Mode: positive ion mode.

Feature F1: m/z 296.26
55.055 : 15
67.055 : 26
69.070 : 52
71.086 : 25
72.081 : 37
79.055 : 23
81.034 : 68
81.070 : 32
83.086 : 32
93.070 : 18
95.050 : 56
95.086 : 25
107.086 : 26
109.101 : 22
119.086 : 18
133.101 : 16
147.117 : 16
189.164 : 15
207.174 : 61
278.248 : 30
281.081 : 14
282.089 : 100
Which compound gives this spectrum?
By mass alone: 109.101 C8H13+, 107.086 C8H11+, 95.086 C7H11+, 95.050 C6H7O+, 93.070 C7H9+, 83.086 C6H11+, 81.070 C6H9+, 81.034 C5H5O+, 79.055 C6H7+, 72.081 C4H10N+, 71.086 C5H11+, 69.070 C5H9+, 67.055 C5H7+, 55.055 C4H7+. RT 6.1 min.

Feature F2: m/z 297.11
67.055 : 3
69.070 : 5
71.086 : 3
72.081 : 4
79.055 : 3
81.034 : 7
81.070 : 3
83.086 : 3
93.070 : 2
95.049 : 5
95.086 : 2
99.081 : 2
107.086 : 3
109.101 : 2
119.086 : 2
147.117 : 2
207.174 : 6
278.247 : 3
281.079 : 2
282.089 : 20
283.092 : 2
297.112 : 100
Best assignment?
By mass alone: 147.117 C11H15+, 119.086 C9H11+, 109.101 C8H13+, 107.086 C8H11+, 99.081 C6H11O+, 95.086 C7H11+, 95.049 C6H7O+, 93.070 C7H9+, 83.086 C6H11+, 81.070 C6H9+, 81.034 C5H5O+, 79.055 C6H7+, 72.081 C4H10N+, 71.086 C5H11+, 69.070 C5H9+, 67.055 C5H7+. RT 6.1 min.

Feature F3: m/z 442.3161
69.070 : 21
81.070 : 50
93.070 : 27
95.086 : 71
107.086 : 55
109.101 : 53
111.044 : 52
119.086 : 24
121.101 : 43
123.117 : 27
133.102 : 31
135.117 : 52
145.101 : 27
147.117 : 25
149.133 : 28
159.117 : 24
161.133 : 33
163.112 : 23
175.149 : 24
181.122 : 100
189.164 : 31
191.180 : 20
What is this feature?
By mass alone: 161.133 C12H17+, 159.117 C12H15+, 149.133 C11H17+, 147.117 C11H15+, 145.101 C11H13+, 123.117 C9H15+, 119.086 C9H11+, 111.044 C6H7O2+, 109.101 C8H13+, 107.086 C8H11+, 95.086 C7H11+, 93.070 C7H9+, 81.070 C6H9+, 69.070 C5H9+. RT 6.1 min.

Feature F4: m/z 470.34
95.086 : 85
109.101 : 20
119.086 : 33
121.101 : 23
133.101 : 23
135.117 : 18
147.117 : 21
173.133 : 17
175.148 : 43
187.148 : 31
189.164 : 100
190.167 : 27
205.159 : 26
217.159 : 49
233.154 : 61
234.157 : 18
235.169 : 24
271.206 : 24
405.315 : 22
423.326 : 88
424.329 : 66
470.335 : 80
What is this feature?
By mass alone: 173.133 C13H17+, 147.117 C11H15+, 119.086 C9H11+, 109.101 C8H13+, 95.086 C7H11+. RT 6.2 min.

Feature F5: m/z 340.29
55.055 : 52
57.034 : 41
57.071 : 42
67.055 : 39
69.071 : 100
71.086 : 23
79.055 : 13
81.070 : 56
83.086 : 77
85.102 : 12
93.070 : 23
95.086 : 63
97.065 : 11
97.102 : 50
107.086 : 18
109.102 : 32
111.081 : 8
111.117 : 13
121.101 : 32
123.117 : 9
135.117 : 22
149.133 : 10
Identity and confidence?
By mass alone: 123.117 C9H15+, 111.117 C8H15+, 111.081 C7H11O+, 109.102 C8H13+, 107.086 C8H11+, 97.102 C7H13+, 97.065 C6H9O+, 95.086 C7H11+, 93.070 C7H9+, 85.102 C6H13+, 83.086 C6H11+, 81.070 C6H9+, 79.055 C6H7+, 71.086 C5H11+, 69.071 C5H9+, 67.055 C5H7+, 57.071 C4H9+, 57.034 C3H5O+, 55.055 C4H7+. RT 6.2 min.

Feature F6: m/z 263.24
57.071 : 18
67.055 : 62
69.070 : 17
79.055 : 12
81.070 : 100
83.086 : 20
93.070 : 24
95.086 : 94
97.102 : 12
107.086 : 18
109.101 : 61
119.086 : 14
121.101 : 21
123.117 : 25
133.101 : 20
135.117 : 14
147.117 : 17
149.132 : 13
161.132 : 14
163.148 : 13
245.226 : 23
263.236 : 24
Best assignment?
By mass alone: 57.071 C4H9+. RT 6.2 min.

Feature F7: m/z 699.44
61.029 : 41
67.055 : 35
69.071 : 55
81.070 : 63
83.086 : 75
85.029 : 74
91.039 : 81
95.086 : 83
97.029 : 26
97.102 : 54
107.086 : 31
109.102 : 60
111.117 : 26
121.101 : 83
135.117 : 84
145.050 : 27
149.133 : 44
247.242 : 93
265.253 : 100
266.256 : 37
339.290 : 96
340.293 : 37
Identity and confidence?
By mass alone: 149.133 C11H17+, 111.117 C8H15+, 109.102 C8H13+, 107.086 C8H11+, 97.102 C7H13+, 97.029 C5H5O2+, 95.086 C7H11+, 91.039 C3H7O3+, 85.029 C4H5O2+, 83.086 C6H11+, 81.070 C6H9+, 69.071 C5H9+, 67.055 C5H7+, 61.029 C2H5O2+. RT 6.2 min.

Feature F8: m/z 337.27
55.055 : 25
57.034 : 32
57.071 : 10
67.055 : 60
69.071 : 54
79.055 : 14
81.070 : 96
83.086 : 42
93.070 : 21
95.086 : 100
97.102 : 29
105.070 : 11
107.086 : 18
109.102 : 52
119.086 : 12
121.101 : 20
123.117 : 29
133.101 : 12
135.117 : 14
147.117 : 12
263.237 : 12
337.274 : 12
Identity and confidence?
By mass alone: 123.117 C9H15+, 119.086 C9H11+, 109.102 C8H13+, 107.086 C8H11+, 105.070 C8H9+, 97.102 C7H13+, 95.086 C7H11+, 93.070 C7H9+, 83.086 C6H11+, 81.070 C6H9+, 79.055 C6H7+, 69.071 C5H9+, 67.055 C5H7+, 57.071 C4H9+, 57.034 C3H5O+, 55.055 C4H7+. RT 6.2 min.

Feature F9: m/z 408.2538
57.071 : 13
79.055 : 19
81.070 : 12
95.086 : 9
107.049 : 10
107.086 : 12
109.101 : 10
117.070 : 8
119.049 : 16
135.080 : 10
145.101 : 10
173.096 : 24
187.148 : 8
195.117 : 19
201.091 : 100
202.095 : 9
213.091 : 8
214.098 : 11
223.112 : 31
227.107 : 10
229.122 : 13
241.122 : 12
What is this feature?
By mass alone: 145.101 C11H13+, 117.070 C9H9+, 109.101 C8H13+, 107.086 C8H11+, 107.049 C7H7O+, 95.086 C7H11+, 81.070 C6H9+, 79.055 C6H7+, 57.071 C4H9+. RT 6.2 min.

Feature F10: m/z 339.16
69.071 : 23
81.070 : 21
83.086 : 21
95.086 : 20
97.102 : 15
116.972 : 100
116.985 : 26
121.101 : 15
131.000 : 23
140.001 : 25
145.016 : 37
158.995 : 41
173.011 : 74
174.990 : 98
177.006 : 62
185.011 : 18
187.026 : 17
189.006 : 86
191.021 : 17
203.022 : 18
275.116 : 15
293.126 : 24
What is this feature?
By mass alone: 97.102 C7H13+, 95.086 C7H11+, 83.086 C6H11+, 81.070 C6H9+, 69.071 C5H9+. RT 6.3 min.

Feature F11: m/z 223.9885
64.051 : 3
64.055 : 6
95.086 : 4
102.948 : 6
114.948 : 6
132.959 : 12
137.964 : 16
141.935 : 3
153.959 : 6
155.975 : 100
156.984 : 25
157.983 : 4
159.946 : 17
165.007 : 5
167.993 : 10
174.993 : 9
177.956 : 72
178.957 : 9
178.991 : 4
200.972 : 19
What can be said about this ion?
Likely inorganic or metal-containing ion. RT 6.3 min.

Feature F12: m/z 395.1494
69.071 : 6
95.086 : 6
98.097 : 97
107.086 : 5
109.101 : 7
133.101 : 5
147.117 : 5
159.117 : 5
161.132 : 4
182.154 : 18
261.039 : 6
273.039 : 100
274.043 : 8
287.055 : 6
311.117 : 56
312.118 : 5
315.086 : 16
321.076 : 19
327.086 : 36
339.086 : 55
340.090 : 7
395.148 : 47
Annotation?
By mass alone: 159.117 C12H15+, 109.101 C8H13+, 98.097 C6H12N+, 95.086 C7H11+, 69.071 C5H9+. RT 6.3 min.

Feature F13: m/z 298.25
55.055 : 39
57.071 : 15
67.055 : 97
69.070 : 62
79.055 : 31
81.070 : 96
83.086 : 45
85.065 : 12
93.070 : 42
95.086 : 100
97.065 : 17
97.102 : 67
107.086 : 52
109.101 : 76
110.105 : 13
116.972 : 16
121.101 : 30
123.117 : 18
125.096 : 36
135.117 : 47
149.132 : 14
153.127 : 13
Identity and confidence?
By mass alone: 125.096 C8H13O+, 123.117 C9H15+, 109.101 C8H13+, 107.086 C8H11+, 97.102 C7H13+, 97.065 C6H9O+, 95.086 C7H11+, 93.070 C7H9+, 85.065 C5H9O+, 83.086 C6H11+, 81.070 C6H9+, 79.055 C6H7+, 69.070 C5H9+, 67.055 C5H7+, 57.071 C4H9+, 55.055 C4H7+. RT 6.3 min.

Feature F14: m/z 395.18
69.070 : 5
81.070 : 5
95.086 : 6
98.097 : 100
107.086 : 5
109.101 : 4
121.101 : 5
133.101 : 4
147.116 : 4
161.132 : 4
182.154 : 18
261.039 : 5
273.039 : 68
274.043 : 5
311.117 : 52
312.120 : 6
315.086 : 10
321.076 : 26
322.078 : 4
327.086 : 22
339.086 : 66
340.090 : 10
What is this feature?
By mass alone: 107.086 C8H11+, 98.097 C6H12N+, 95.086 C7H11+, 81.070 C6H9+. RT 6.3 min.

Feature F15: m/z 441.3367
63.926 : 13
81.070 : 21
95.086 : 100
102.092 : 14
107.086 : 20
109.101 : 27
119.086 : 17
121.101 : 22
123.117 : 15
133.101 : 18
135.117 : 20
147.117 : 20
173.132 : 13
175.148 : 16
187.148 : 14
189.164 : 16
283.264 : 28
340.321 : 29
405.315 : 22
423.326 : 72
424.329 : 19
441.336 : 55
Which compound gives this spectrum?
By mass alone: 173.132 C13H17+, 147.117 C11H15+, 123.117 C9H15+, 119.086 C9H11+, 109.101 C8H13+, 107.086 C8H11+, 102.092 C5H12NO+, 95.086 C7H11+, 81.070 C6H9+. RT 6.3 min.

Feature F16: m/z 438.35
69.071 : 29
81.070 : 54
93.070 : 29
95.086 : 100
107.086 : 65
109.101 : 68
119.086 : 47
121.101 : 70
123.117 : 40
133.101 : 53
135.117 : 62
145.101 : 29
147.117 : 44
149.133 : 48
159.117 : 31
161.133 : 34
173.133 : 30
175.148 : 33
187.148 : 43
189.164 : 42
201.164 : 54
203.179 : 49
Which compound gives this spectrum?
By mass alone: 173.133 C13H17+, 161.133 C12H17+, 159.117 C12H15+, 149.133 C11H17+, 147.117 C11H15+, 145.101 C11H13+, 123.117 C9H15+, 119.086 C9H11+, 109.101 C8H13+, 107.086 C8H11+, 95.086 C7H11+, 93.070 C7H9+, 81.070 C6H9+, 69.071 C5H9+. RT 6.3 min.

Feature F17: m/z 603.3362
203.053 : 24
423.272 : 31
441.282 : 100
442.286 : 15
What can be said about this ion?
No confident match or formula. RT 6.3 min.

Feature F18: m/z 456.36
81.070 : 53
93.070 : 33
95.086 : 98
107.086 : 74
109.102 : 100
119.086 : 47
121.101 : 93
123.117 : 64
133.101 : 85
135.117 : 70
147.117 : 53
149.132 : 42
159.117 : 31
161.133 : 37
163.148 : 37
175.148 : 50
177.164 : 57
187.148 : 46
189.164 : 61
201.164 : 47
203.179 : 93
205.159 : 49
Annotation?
By mass alone: 163.148 C12H19+, 161.133 C12H17+, 159.117 C12H15+, 149.132 C11H17+, 147.117 C11H15+, 123.117 C9H15+, 119.086 C9H11+, 109.102 C8H13+, 107.086 C8H11+, 95.086 C7H11+, 93.070 C7H9+, 81.070 C6H9+. RT 6.3 min.

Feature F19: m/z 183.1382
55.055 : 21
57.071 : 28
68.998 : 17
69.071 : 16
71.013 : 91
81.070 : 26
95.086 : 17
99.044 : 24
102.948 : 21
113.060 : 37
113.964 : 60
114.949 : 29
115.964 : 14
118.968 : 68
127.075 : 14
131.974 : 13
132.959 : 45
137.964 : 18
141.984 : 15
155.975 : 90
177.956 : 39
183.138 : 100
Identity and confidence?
By mass alone: 113.060 C6H9O2+, 99.044 C5H7O2+, 95.086 C7H11+, 81.070 C6H9+, 71.013 C3H3O2+, 69.071 C5H9+, 57.071 C4H9+, 55.055 C4H7+. RT 6.3 min.

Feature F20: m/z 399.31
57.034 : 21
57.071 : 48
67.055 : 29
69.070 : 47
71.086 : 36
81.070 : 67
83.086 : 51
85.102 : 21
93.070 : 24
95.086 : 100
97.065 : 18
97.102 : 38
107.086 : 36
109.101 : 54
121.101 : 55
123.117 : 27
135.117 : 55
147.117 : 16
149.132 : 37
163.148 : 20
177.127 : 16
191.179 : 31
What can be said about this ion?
By mass alone: 163.148 C12H19+, 149.132 C11H17+, 147.117 C11H15+, 123.117 C9H15+, 109.101 C8H13+, 107.086 C8H11+, 97.102 C7H13+, 97.065 C6H9O+, 95.086 C7H11+, 93.070 C7H9+, 85.102 C6H13+, 83.086 C6H11+, 81.070 C6H9+, 71.086 C5H11+, 69.070 C5H9+, 67.055 C5H7+, 57.071 C4H9+, 57.034 C3H5O+. RT 6.3 min.

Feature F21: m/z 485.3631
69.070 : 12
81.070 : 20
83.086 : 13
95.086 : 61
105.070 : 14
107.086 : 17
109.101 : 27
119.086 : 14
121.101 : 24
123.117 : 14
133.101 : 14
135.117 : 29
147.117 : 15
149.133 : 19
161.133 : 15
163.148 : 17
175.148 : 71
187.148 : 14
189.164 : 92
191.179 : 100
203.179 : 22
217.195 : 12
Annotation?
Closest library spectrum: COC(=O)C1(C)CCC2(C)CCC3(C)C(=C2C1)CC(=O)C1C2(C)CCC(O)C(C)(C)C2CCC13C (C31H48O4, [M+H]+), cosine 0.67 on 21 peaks; too weak to name it. By mass alone: 163.148 C12H19+, 161.133 C12H17+, 149.133 C11H17+, 147.117 C11H15+, 123.117 C9H15+, 119.086 C9H11+, 109.101 C8H13+, 107.086 C8H11+, 105.070 C8H9+, 95.086 C7H11+, 83.086 C6H11+, 81.070 C6H9+, 69.070 C5H9+. RT 6.3 min.

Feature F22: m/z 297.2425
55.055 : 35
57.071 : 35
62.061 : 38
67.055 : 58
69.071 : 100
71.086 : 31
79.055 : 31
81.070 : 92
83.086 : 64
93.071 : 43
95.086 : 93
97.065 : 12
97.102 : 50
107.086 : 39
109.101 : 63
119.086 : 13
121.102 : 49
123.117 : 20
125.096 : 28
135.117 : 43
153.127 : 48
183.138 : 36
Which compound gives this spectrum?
By mass alone: 125.096 C8H13O+, 123.117 C9H15+, 109.101 C8H13+, 107.086 C8H11+, 97.102 C7H13+, 97.065 C6H9O+, 95.086 C7H11+, 93.071 C7H9+, 83.086 C6H11+, 81.070 C6H9+, 79.055 C6H7+, 71.086 C5H11+, 69.071 C5H9+, 67.055 C5H7+, 62.061 C2H8NO+, 57.071 C4H9+, 55.055 C4H7+. RT 6.4 min.

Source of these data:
Organism: Euphorbiaceae
Instrument: Q-Exactive Plus
Preparation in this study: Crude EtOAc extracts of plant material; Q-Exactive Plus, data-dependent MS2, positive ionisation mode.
Extract: ethyl acetate
Setting: New Caledonia
Material: plant crude extract
Method: Q-Exactive Plus, ddMS2, positive mode
Title: New Caledonian Euphorbiaceae part1
